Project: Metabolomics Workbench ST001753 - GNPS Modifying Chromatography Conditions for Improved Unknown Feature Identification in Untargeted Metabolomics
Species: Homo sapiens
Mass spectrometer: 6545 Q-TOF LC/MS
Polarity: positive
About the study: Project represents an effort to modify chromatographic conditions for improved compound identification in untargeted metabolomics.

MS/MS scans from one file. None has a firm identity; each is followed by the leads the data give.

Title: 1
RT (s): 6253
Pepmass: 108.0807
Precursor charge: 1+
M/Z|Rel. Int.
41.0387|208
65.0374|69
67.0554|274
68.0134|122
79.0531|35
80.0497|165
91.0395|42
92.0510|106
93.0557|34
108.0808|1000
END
Mass differences fit C2H4 to 80.0497. Tentative composition C7H10N+. This spectrum alone may not be enough to confirm it.

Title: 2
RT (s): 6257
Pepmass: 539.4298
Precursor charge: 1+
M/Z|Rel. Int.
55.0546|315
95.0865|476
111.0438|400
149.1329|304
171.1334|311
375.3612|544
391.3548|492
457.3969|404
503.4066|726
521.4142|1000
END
Mass differences fit 2 H2O to 503.4066. Fragments with one fitting formula: 149.1329 C11H17+, 55.0546 C4H7+.

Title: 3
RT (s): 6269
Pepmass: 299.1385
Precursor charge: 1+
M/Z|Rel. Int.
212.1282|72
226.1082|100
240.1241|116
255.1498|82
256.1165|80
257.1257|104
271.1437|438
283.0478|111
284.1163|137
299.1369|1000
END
Mass differences fit CO to 271.1437. Main product ions: 271.1437 C16H19N2O2+, 255.1498 C16H19N2O+. Likely formula C17H18N2O3 ([M+H]+, ion C17H19N2O3+). Estimated probability 0.70.

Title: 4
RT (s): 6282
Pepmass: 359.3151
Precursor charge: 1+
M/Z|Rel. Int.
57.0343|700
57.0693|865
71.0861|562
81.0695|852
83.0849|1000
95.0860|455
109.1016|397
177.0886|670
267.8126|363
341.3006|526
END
Fragment formulas: 95.0860 C7H11+, 83.0849 C6H11+, 81.0695 C6H9+, 71.0861 C5H11+, 57.0693 C4H9+, 57.0343 C3H5O+. A weak lead: MG 18:0, C21H42O4, [M+H]+. Estimated probability 0.57.

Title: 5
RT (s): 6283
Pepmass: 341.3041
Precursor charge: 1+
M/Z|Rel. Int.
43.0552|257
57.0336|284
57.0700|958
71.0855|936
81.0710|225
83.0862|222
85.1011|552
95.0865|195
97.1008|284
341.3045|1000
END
Probably MG 18:0, C21H42O4, as [M+H-H2O]+. Estimated probability 0.77.

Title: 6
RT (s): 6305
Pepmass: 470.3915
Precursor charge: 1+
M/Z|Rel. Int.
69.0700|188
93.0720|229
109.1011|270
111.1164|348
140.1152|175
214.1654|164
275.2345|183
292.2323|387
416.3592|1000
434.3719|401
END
Mass differences fit 3 H2O to 416.3592. Fragments with one fitting formula: 111.1164 C8H15+, 109.1011 C8H13+, 69.0700 C5H9+.

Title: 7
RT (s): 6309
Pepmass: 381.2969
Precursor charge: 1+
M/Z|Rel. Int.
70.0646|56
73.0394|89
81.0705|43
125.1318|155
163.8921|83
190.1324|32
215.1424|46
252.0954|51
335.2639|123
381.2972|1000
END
Fragments with one fitting formula: 125.1318 C9H17+, 81.0705 C6H9+, 73.0394 C2H5N2O+, 70.0646 C4H8N+.

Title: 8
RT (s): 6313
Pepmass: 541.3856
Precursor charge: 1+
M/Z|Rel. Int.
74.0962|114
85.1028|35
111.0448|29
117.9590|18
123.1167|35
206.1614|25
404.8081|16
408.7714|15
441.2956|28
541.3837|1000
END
Fragments with one fitting formula: 123.1167 C9H15+, 74.0962 C4H12N+.
